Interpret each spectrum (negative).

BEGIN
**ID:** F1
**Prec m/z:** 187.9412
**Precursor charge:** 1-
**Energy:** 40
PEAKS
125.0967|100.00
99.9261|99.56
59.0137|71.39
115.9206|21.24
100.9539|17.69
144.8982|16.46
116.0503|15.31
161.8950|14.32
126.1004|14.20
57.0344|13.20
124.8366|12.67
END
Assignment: No confident formula. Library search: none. Eluted at 11.5 min.

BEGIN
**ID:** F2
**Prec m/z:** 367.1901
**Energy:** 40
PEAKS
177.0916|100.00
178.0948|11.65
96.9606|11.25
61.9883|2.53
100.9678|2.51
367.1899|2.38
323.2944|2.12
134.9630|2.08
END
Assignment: Formula candidates: C23H27O4-, score 0.87. If right, neutral C23H28O4, [M-H]-. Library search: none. Eluted at 11.6 min.

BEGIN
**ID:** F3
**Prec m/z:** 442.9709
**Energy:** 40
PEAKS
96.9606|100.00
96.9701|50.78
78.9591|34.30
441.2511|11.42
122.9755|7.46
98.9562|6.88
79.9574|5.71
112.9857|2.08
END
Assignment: Likely inorganic or metal-containing ion. Estimated probability 0.65. The spectrum may be mixed. Eluted at 11.6 min.

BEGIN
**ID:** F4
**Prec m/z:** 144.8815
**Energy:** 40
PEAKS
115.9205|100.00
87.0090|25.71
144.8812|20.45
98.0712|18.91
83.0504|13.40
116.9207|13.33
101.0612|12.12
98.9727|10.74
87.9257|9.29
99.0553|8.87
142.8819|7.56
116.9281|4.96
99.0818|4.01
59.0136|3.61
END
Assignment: No confident formula. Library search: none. The spectrum may be mixed. Eluted at 11.7 min.

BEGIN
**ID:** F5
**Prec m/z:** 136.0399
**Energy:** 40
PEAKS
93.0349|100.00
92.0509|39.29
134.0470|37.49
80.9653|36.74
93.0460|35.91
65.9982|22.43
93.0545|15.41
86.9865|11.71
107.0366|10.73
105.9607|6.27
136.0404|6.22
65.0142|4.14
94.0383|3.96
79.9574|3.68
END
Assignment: Mass differences fit HNCO to 93.0349, CO2 to 92.0509. No confident formula. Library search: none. The spectrum may be mixed. Eluted at 11.7 min.

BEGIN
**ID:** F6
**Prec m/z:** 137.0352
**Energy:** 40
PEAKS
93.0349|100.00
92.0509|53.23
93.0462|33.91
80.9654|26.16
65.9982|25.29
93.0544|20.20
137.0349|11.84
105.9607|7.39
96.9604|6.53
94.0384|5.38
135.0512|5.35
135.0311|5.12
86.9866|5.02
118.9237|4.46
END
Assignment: C6H5N2O2-; most likely C6H6N2O2 as [M-H]-. No structure assigned. The spectrum may be mixed. Eluted at 11.7 min.

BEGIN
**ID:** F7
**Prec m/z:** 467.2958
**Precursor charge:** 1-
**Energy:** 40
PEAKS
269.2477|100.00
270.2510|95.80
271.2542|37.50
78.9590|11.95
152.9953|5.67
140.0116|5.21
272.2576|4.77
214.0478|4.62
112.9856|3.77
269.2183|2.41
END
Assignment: Tentative composition C22H45NO7P-. The selected precursor is its M+1 isotope peak. Eluted at 11.8 min.

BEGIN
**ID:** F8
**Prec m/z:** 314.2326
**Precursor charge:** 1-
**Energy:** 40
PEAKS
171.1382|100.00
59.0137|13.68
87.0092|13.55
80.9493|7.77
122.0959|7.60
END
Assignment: Tentatively the lipid CAR 10:0 (C17H33NO4, [M-H]-). Estimated probability 0.53. Eluted at 11.8 min.
Assigned peaks: 59.0137 = C2H3O2- | 87.0092 = C3H3O3- | 171.1382 = C10H19O2- (C7H13NO2 lost)

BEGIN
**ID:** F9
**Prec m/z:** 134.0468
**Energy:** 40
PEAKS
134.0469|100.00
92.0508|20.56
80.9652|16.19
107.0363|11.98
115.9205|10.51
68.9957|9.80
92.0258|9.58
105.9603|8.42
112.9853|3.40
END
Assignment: Mass differences fit HCN to 107.0363. No confident formula. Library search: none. Eluted at 11.8 min.

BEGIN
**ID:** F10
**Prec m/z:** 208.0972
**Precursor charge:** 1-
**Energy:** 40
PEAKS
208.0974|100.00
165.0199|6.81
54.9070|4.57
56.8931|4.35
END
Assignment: Tentative composition C11H14NO3-. Eluted at 11.8 min.

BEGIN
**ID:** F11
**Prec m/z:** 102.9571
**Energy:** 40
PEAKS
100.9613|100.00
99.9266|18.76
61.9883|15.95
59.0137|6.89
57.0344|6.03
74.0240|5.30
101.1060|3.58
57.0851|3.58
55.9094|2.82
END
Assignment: No confident formula. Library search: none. Eluted at 11.8 min.

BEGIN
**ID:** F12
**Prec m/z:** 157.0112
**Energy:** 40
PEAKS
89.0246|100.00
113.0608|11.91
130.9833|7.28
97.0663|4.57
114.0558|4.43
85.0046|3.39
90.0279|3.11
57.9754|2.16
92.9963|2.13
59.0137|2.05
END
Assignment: No confident formula. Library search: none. Eluted at 11.9 min.

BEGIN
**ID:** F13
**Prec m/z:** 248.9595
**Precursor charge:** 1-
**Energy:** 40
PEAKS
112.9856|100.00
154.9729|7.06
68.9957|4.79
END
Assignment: Likely inorganic or metal-containing ion. A better scan would help confirm this. Estimated probability 0.78. Eluted at 12.1 min.

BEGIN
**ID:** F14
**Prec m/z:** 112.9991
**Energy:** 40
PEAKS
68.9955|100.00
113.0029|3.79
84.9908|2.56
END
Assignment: Tentative composition C3HN2O3-. A better scan would help confirm this. Some main peaks are unassigned, so the spectrum may be mixed. The spectrum may be mixed. Eluted at 12.1 min.

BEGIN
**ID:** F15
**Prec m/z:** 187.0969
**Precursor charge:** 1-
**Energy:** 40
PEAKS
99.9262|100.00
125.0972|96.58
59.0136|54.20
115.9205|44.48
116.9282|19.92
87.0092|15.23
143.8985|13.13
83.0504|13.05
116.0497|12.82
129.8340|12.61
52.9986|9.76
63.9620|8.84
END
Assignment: Composition C9H15O4-; not identified further. Some main peaks are unassigned, so the spectrum may be mixed. Eluted at 12.2 min.

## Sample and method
Sample origin: Caenorhabditis elegans
Treatment: heat shock
Fraction: 4.5-5 min
Method: negative mode
Sample: fractionation: fraction 4.5-5 min
Dataset: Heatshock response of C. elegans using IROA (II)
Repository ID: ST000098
